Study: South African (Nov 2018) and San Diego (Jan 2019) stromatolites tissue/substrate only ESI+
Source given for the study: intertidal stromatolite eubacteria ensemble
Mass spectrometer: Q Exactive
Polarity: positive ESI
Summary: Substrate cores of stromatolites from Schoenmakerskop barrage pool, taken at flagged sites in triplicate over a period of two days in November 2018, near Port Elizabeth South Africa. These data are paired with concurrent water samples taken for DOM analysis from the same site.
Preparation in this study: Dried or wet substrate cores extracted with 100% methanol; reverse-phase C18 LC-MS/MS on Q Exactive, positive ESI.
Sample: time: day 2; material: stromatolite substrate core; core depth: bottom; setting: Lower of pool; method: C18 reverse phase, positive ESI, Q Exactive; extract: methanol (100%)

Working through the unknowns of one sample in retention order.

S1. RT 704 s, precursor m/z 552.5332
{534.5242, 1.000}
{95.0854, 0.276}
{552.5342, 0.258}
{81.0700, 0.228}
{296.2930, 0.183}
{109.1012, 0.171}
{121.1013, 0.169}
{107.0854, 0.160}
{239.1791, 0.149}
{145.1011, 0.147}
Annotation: Likely formula C35H69NO3 ([M+H]+, ion C35H70NO3+). Estimated probability 0.95.
Peak formulas, by exact mass: m/z 552.5342 C35H70NO3+ precursor; m/z 534.5242 C35H68NO2+ (loss of H2O); m/z 145.1011 C11H13+; m/z 121.1013 C9H13+; m/z 109.1012 C8H13+; m/z 107.0854 C8H11+; m/z 95.0854 C7H11+; m/z 81.0700 C6H9+

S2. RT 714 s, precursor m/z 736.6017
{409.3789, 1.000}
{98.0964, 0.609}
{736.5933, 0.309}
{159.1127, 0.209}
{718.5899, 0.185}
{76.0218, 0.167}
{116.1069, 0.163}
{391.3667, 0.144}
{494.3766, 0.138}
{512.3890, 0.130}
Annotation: Ranked ion formulas (unconfirmed): C43H82N3O4S+ (87% of fragment height). Mass differences fit H2O to 718.5899. By mass alone: 159.1127 C7H15N2O2+, 116.1069 C6H14NO+, 98.0964 C6H12N+.

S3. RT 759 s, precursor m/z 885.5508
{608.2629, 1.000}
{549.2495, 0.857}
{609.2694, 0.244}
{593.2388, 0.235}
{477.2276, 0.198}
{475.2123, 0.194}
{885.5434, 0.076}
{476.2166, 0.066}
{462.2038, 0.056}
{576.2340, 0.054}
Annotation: Best ion formula, uncertain: C55H73N4O6+. Another ion of the same compound would help confirm this. Estimated probability 0.56.
Peak formulas, by exact mass: m/z 885.5434 C55H73N4O6+ precursor; m/z 609.2694 C35H37N4O6+; m/z 608.2629 C35H36N4O6+•; m/z 593.2388 C34H33N4O6+; m/z 549.2495 C33H33N4O4+

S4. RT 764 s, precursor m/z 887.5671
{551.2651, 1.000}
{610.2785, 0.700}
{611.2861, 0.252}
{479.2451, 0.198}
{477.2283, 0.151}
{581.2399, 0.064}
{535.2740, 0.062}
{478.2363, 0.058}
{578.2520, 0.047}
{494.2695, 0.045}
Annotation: Likely formula C55H74N4O6 ([M+H]+, ion C55H75N4O6+). Estimated probability 0.73.
Peak formulas, by exact mass: m/z 611.2861 C35H39N4O6+; m/z 610.2785 C35H38N4O6+•; m/z 581.2399 C33H33N4O6+; m/z 551.2651 C33H35N4O4+; m/z 494.2695 C33H36NO3+; m/z 478.2363 C32H32NO3+

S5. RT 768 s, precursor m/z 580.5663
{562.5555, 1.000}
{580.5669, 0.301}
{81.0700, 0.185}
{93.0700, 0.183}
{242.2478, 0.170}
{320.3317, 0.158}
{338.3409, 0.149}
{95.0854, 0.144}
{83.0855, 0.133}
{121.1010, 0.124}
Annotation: A weak lead: Cer 37:1;O2, C37H73NO3, [M+H]+. Estimated probability 0.68.
Peak formulas, by exact mass: m/z 580.5669 C37H74NO3+ precursor; m/z 562.5555 C37H72NO2+ (loss of H2O); m/z 338.3409 C22H44NO+; m/z 320.3317 C22H42N+; m/z 242.2478 C15H32NO+; m/z 121.1010 C9H13+; m/z 95.0854 C7H11+; m/z 93.0700 C7H9+; m/z 83.0855 C6H11+; m/z 81.0700 C6H9+
